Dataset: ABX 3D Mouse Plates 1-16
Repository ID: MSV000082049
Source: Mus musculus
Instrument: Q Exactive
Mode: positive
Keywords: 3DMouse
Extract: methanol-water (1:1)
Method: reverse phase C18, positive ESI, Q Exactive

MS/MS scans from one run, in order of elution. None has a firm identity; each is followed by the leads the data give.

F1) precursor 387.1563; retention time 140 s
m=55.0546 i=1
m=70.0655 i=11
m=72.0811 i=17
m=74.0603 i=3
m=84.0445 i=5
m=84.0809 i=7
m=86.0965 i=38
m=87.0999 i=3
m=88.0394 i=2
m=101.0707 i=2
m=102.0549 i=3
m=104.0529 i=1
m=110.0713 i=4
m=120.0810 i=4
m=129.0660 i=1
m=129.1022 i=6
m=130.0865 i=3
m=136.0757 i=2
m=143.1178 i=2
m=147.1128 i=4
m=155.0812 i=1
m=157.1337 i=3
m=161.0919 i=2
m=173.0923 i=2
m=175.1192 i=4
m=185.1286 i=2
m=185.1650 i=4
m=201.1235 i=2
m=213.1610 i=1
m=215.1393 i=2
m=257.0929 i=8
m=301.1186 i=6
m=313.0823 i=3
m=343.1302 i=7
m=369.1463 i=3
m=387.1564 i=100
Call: By mass alone: 157.1337 C8H17N2O+, 147.1128 C6H15N2O2+, 130.0865 C6H12NO2+, 129.1022 C6H13N2O+, 120.0810 C8H10N+, 110.0713 C5H8N3+, 102.0549 C4H8NO2+, 88.0394 C3H6NO2+, 86.0965 C5H12N+, 84.0809 C5H10N+, 84.0445 C4H6NO+, 74.0603 C3H8NO+, 72.0811 C4H10N+, 70.0655 C4H8N+. Ranked ion formulas (unconfirmed): C20H23N2O6+ (88% of fragment height). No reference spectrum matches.

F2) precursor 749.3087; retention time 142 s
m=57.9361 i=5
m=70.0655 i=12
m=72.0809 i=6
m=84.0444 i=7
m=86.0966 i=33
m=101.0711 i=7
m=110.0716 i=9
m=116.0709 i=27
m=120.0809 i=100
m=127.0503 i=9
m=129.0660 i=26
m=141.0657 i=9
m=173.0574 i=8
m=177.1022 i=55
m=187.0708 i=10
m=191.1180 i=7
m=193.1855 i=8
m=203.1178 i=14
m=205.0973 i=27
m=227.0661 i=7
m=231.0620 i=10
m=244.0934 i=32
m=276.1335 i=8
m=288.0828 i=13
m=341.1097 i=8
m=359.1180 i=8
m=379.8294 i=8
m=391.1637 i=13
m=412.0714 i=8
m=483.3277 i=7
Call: Tentative composition C32H45N8O13+. Confidence 0.58.
Peaks:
70.0655 C4H8N+
72.0809 C4H10N+
84.0444 C4H6NO+
86.0966 C5H12N+
101.0711 C4H9N2O+
110.0716 C5H8N3+
116.0709 C5H10NO2+
120.0809 C8H10N+
127.0503 C5H7N2O2+
129.0660 C5H9N2O2+
141.0657 C6H9N2O2+
173.0574 C7H5N6+
177.1022 C10H13N2O+
187.0708 C7H11N2O4+
191.1180 C11H15N2O+
203.1178 C12H15N2O+
205.0973 C11H13N2O2+
227.0661 C9H11N2O5+
288.0828 C10H14N3O7+
391.1637 C19H19N8O2+

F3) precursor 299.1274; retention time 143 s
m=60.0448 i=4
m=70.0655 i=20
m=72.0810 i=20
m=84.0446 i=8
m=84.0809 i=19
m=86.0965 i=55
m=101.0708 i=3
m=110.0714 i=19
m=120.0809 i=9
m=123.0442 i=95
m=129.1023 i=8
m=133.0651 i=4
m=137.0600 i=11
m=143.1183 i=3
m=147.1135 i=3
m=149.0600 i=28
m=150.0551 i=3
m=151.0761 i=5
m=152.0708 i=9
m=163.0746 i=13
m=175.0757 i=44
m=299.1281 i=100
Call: By mass alone: 152.0708 C8H10NO2+, 151.0761 C9H11O2+, 129.1023 C6H13N2O+, 123.0442 C7H7O2+, 120.0809 C8H10N+, 110.0714 C5H8N3+, 86.0965 C5H12N+, 84.0809 C5H10N+, 84.0446 C4H6NO+, 72.0810 C4H10N+, 70.0655 C4H8N+. No formula scored well. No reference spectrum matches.

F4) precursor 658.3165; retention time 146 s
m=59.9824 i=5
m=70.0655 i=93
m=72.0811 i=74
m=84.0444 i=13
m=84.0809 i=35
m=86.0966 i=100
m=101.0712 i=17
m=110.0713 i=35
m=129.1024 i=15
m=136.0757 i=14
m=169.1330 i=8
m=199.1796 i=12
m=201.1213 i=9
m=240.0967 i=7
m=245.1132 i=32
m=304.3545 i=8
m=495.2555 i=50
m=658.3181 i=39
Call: By mass alone: 136.0757 C8H10NO+, 129.1024 C6H13N2O+, 110.0713 C5H8N3+, 101.0712 C4H9N2O+, 86.0966 C5H12N+, 84.0809 C5H10N+, 84.0444 C4H6NO+, 72.0811 C4H10N+, 70.0655 C4H8N+. No formula scored well. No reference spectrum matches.

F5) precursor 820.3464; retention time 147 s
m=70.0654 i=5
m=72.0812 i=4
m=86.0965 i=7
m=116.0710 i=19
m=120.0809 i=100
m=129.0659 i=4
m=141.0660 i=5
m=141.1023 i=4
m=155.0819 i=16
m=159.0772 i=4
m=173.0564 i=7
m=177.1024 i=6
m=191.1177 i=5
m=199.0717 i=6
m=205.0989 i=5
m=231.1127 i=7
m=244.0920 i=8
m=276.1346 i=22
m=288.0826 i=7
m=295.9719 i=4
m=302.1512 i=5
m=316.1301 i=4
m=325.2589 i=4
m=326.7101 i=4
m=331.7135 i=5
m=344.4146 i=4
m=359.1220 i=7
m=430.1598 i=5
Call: By mass alone: 155.0819 C7H11N2O2+, 141.0660 C6H9N2O2+, 120.0809 C8H10N+, 116.0710 C5H10NO2+, 86.0965 C5H12N+. No formula scored well. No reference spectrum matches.

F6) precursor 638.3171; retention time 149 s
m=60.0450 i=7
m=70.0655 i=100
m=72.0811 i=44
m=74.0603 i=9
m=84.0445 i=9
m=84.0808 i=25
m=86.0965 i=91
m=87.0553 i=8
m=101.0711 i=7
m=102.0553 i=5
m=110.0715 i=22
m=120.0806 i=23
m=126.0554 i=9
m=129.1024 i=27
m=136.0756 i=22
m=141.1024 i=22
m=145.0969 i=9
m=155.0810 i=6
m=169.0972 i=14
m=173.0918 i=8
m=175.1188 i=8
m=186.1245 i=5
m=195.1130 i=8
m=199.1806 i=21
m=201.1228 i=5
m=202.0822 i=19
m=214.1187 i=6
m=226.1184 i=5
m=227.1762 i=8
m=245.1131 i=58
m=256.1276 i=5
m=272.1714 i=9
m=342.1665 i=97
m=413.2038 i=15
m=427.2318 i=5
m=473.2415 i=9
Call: By mass alone: 173.0918 C7H13N2O3+, 169.0972 C8H13N2O2+, 145.0969 C6H13N2O2+, 141.1024 C7H13N2O+, 136.0756 C8H10NO+, 129.1024 C6H13N2O+, 126.0554 C6H8NO2+, 120.0806 C8H10N+, 110.0715 C5H8N3+, 102.0553 C4H8NO2+, 101.0711 C4H9N2O+, 87.0553 C3H7N2O+, 86.0965 C5H12N+, 84.0808 C5H10N+, 84.0445 C4H6NO+, 74.0603 C3H8NO+, 72.0811 C4H10N+, 70.0655 C4H8N+, 60.0450 C2H6NO+. No formula scored well. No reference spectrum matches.

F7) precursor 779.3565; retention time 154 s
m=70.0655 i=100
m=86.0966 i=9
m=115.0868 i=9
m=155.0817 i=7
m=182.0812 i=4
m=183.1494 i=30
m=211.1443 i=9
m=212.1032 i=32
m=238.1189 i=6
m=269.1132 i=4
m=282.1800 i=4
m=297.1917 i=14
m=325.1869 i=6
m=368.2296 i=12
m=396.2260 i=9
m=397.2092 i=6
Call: Tentative composition C34H51N8O13+. Confidence 0.81.
Peaks:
70.0655 C4H8N+
86.0966 C5H12N+
115.0868 C5H11N2O+
155.0817 C7H11N2O2+
182.0812 C9H12NO3+
183.1494 C10H19N2O+
211.1443 C11H19N2O2+
212.1032 C9H14N3O3+
238.1189 C11H16N3O3+
269.1132 C12H17N2O5+

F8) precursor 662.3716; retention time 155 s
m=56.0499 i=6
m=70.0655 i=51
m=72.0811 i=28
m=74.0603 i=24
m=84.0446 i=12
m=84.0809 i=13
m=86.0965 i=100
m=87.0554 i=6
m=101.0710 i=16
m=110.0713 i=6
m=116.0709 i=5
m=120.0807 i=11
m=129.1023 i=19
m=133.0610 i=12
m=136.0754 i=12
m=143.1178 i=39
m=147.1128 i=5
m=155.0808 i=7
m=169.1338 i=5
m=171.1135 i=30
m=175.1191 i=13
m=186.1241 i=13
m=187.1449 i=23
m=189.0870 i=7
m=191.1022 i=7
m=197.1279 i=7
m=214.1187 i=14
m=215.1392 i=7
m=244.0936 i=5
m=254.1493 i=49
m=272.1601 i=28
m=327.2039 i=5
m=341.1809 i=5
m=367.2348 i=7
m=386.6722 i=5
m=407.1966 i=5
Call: Tentative composition C28H52N7O11+. Confidence 0.56.
Peaks:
56.0499 C3H6N+
70.0655 C4H8N+
72.0811 C4H10N+
74.0603 C3H8NO+
84.0446 C4H6NO+
84.0809 C5H10N+
86.0965 C5H12N+
87.0554 C3H7N2O+
101.0710 C4H9N2O+
110.0713 C5H8N3+
116.0709 C5H10NO2+
120.0807 C8H10N+
129.1023 C6H13N2O+
133.0610 C4H9N2O3+
136.0754 C8H10NO+
143.1178 C7H15N2O+
147.1128 C6H15N2O2+
155.0808 C7H11N2O2+
169.1338 C9H17N2O+
171.1135 C8H15N2O2+
175.1191 C6H15N4O2+
186.1241 C8H16N3O2+
187.1449 C9H19N2O2+
189.0870 C7H13N2O4+
191.1022 C7H15N2O4+
197.1279 C10H17N2O2+
214.1187 C9H16N3O3+
215.1392 C10H19N2O3+
254.1493 C12H20N3O3+
272.1601 C12H22N3O4+
327.2039 C15H27N4O4+
367.2348 C18H31N4O4+

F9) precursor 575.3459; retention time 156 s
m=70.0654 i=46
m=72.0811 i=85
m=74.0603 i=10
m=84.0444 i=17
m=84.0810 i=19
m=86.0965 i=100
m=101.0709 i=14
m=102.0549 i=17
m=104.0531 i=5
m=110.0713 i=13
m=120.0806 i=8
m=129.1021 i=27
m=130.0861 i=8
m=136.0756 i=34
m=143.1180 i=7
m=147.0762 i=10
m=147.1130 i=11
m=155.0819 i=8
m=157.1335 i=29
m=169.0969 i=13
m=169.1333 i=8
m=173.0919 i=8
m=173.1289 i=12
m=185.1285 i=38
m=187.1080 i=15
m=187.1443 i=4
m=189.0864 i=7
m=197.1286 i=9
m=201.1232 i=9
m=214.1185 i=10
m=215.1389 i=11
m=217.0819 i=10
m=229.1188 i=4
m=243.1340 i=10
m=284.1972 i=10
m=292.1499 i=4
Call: By mass alone: 173.1289 C8H17N2O2+, 173.0919 C7H13N2O3+, 157.1335 C8H17N2O+, 155.0819 C7H11N2O2+, 147.1130 C6H15N2O2+, 147.0762 C5H11N2O3+, 143.1180 C7H15N2O+, 136.0756 C8H10NO+, 120.0806 C8H10N+, 110.0713 C5H8N3+, 102.0549 C4H8NO2+, 101.0709 C4H9N2O+, 86.0965 C5H12N+, 84.0810 C5H10N+, 84.0444 C4H6NO+, 74.0603 C3H8NO+, 72.0811 C4H10N+, 70.0654 C4H8N+. No formula scored well. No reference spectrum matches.

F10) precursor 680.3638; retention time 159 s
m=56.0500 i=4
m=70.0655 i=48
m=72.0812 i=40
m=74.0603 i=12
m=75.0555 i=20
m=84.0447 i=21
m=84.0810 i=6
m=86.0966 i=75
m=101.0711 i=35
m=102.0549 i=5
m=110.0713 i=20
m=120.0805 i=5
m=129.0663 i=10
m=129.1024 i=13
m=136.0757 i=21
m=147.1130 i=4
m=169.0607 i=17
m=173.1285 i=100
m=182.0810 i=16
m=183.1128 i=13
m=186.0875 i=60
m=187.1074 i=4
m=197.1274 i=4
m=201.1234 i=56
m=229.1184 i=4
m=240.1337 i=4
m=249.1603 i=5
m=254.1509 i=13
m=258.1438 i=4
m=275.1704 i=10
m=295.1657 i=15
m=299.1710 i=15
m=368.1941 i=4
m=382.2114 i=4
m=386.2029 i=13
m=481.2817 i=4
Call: Tentative composition C31H50N7O10+. Confidence 0.69.
Peaks:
56.0500 C3H6N+
70.0655 C4H8N+
72.0812 C4H10N+
74.0603 C3H8NO+
75.0555 C2H7N2O+
84.0447 C4H6NO+
84.0810 C5H10N+
86.0966 C5H12N+
101.0711 C4H9N2O+
102.0549 C4H8NO2+
110.0713 C5H8N3+
120.0805 C8H10N+
129.0663 C5H9N2O2+
129.1024 C6H13N2O+
136.0757 C8H10NO+
169.0607 C7H9N2O3+
173.1285 C8H17N2O2+
182.0810 C9H12NO3+
183.1128 C9H15N2O2+
186.0875 C7H12N3O3+
187.1074 C8H15N2O3+
201.1234 C9H17N2O3+
240.1337 C11H18N3O3+
249.1603 C14H21N2O2+
254.1509 C12H20N3O3+

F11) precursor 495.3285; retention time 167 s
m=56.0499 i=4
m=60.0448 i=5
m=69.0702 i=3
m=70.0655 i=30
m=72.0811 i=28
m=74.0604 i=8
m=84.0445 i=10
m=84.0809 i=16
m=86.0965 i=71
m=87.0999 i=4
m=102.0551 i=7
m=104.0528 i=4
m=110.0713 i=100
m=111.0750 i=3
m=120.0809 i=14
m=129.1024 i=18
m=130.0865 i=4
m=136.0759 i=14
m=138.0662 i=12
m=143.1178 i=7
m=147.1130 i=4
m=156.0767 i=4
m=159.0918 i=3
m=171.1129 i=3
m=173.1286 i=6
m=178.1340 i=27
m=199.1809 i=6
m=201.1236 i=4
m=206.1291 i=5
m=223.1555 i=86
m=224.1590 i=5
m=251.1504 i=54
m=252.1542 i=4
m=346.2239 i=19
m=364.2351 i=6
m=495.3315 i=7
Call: Ion C24H43N6O5+, likely [M+H]+ of C24H42N6O5; structure open. Confidence 0.86.
Peaks:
60.0448 C2H6NO+
70.0655 C4H8N+
72.0811 C4H10N+
74.0604 C3H8NO+
84.0445 C4H6NO+
84.0809 C5H10N+
86.0965 C5H12N+
102.0551 C4H8NO2+
110.0713 C5H8N3+
120.0809 C8H10N+
129.1024 C6H13N2O+
130.0865 C6H12NO2+
136.0759 C8H10NO+
138.0662 C6H8N3O+
143.1178 C7H15N2O+
147.1130 C6H15N2O2+
173.1286 C8H17N2O2+
178.1340 C10H16N3+
199.1809 C11H23N2O+
201.1236 C9H17N2O3+
206.1291 C11H16N3O+
223.1555 C11H19N4O+
251.1504 C12H19N4O2+
346.2239 C18H28N5O2+
364.2351 C18H30N5O3+
495.3315 C24H43N6O5+ (precursor)

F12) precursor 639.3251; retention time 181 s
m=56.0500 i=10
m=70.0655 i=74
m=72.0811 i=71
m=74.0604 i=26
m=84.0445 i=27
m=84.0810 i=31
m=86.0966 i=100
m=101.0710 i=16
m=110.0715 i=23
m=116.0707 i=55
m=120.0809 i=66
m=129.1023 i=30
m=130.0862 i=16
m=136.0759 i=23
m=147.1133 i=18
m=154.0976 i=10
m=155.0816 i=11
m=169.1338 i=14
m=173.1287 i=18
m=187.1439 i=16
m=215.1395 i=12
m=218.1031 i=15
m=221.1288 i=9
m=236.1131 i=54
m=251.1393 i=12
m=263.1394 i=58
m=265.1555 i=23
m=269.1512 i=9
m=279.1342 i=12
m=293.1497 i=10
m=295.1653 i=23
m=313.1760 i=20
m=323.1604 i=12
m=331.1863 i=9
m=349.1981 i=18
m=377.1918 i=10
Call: Ion C30H47N4O11+, likely [M+H]+ of C30H46N4O11; structure open. Confidence 0.90.
Peaks:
56.0500 C3H6N+
70.0655 C4H8N+
72.0811 C4H10N+
74.0604 C3H8NO+
84.0445 C4H6NO+
84.0810 C5H10N+
86.0966 C5H12N+
101.0710 C4H9N2O+
110.0715 C5H8N3+
116.0707 C5H10NO2+
120.0809 C8H10N+
129.1023 C6H13N2O+
130.0862 C6H12NO2+
136.0759 C8H10NO+
147.1133 C6H15N2O2+
154.0976 C7H12N3O+
155.0816 C7H11N2O2+
169.1338 C9H17N2O+
173.1287 C8H17N2O2+
187.1439 C9H19N2O2+
215.1395 C10H19N2O3+
218.1031 C9H16NO5+
221.1288 C12H17N2O2+
236.1131 C9H18NO6+
251.1393 C13H19N2O3+
263.1394 C14H19N2O3+
265.1555 C14H21N2O3+
279.1342 C14H19N2O4+
293.1497 C15H21N2O4+
295.1653 C15H23N2O4+
313.1760 C15H25N2O5+
323.1604 C16H23N2O5+
331.1863 C15H27N2O6+
349.1981 C15H29N2O7+
377.1918 C16H29N2O8+
Candidates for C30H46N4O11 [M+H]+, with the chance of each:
CC(C)CC(NC(=O)C(NCC(=O)C(O)C(O)C(O)CO)C(C)O)C(=O)NC(Cc1ccccc1)C(=O)N1CCCC1C(=O)O (in silico): 0.11
CCC(C)C(NC(=O)C(NCC(=O)C(O)C(O)C(O)CO)C(C)O)C(=O)NC(Cc1ccccc1)C(=O)N1CCCC1C(=O)O (in silico): 0.10
other: 0.79

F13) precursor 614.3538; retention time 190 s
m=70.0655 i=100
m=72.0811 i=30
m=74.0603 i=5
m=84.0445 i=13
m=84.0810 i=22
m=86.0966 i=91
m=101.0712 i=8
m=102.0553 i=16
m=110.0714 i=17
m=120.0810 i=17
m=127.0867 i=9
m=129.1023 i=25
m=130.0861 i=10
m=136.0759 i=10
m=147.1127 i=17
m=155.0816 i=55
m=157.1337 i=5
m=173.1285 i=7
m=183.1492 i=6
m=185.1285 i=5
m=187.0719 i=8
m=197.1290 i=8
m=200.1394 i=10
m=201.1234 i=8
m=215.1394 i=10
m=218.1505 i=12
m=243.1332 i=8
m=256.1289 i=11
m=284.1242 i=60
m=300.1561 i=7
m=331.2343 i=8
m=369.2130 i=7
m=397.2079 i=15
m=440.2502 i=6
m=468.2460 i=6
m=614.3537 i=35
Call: Tentative composition C27H48N7O9+. Confidence 0.70.
Peaks:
70.0655 C4H8N+
72.0811 C4H10N+
74.0603 C3H8NO+
84.0445 C4H6NO+
84.0810 C5H10N+
86.0966 C5H12N+
101.0712 C4H9N2O+
102.0553 C4H8NO2+
110.0714 C5H8N3+
120.0810 C8H10N+
127.0867 C6H11N2O+
129.1023 C6H13N2O+
130.0861 C6H12NO2+
136.0759 C8H10NO+
147.1127 C6H15N2O2+
155.0816 C7H11N2O2+
157.1337 C8H17N2O+
173.1285 C8H17N2O2+
183.1492 C10H19N2O+
185.1285 C9H17N2O2+
187.0719 C7H11N2O4+
197.1290 C10H17N2O2+
200.1394 C9H18N3O2+
201.1234 C9H17N2O3+
215.1394 C10H19N2O3+
218.1505 C9H20N3O3+
256.1289 C11H18N3O4+
284.1242 C12H18N3O5+
331.2343 C15H31N4O4+
397.2079 C18H29N4O6+
440.2502 C20H34N5O6+
468.2460 C21H34N5O7+
614.3537 C27H48N7O9+ (precursor)

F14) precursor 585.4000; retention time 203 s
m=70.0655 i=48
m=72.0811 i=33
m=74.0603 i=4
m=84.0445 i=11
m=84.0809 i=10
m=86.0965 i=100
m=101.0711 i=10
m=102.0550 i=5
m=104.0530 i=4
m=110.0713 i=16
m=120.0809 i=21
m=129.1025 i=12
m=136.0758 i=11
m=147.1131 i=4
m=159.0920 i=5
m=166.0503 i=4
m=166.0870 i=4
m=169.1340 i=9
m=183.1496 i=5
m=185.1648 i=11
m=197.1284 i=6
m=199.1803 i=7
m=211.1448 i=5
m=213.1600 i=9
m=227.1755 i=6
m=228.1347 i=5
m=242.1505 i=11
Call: [M+H]+ of C28H52N6O7; a weak lead is CC(C)CC(N)C(=O)NC(C(=O)NC(CCC(N)=O)C(=O)NC(CC(C)C)C(=O)NC(CC(C)C)C(=O)O)C(C)C or something close to it. Confidence 0.51.
Peaks:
70.0655 C4H8N+
72.0811 C4H10N+
74.0603 C3H8NO+
84.0445 C4H6NO+
84.0809 C5H10N+
86.0965 C5H12N+
101.0711 C4H9N2O+
102.0550 C4H8NO2+
110.0713 C5H8N3+
120.0809 C8H10N+
129.1025 C6H13N2O+
136.0758 C8H10NO+
147.1131 C6H15N2O2+
159.0920 C10H11N2+
166.0503 C8H8NO3+
169.1340 C9H17N2O+
183.1496 C10H19N2O+
185.1648 C10H21N2O+
197.1284 C10H17N2O2+
199.1803 C11H23N2O+
211.1448 C11H19N2O2+
213.1600 C11H21N2O2+
227.1755 C12H23N2O2+
228.1347 C10H18N3O3+
242.1505 C11H20N3O3+

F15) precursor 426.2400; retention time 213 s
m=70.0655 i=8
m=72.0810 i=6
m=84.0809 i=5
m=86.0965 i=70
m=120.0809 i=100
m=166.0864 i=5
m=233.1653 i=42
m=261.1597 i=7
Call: [M+H]+ of C24H31N3O4; a weak lead is Leu-Phe-Phe, CC(C)CC(N)C(=O)NC(Cc1ccccc1)C(=O)NC(Cc1ccccc1)C(=O)O or something close to it. Confidence 0.53.
Peaks:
70.0655 C4H8N+
72.0810 C4H10N+
84.0809 C5H10N+
86.0965 C5H12N+
120.0809 C8H10N+
166.0864 C9H12NO2+
233.1653 C14H21N2O+
261.1597 C15H21N2O2+
Candidates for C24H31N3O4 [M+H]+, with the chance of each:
Phe-Leu-Phe, CC(C)CC(NC(=O)C(N)Cc1ccccc1)C(=O)NC(Cc1ccccc1)C(=O)O: 0.25
Leu-Phe-Phe, CC(C)CC(N)C(=O)NC(Cc1ccccc1)C(=O)NC(Cc1ccccc1)C(=O)O: 0.14
Phe-Phe-Leu, CC(C)CC(NC(=O)C(Cc1ccccc1)NC(=O)C(N)Cc1ccccc1)C(=O)O: 0.04
Phe-Ile-Phe, CCC(C)C(NC(=O)C(N)Cc1ccccc1)C(=O)NC(Cc1ccccc1)C(=O)O: 0.03
other: 0.54

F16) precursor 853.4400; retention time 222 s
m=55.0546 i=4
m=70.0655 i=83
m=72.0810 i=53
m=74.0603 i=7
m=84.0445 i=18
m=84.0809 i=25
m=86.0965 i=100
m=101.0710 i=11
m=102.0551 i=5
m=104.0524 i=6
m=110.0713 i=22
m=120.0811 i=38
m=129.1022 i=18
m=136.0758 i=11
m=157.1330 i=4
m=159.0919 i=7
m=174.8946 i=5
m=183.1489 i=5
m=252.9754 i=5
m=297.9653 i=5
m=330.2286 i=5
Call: By mass alone: 159.0919 C10H11N2+, 136.0758 C8H10NO+, 129.1022 C6H13N2O+, 120.0811 C8H10N+, 110.0713 C5H8N3+, 102.0551 C4H8NO2+, 101.0710 C4H9N2O+, 86.0965 C5H12N+, 84.0809 C5H10N+, 84.0445 C4H6NO+, 74.0603 C3H8NO+, 72.0810 C4H10N+, 70.0655 C4H8N+. No formula scored well. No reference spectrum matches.
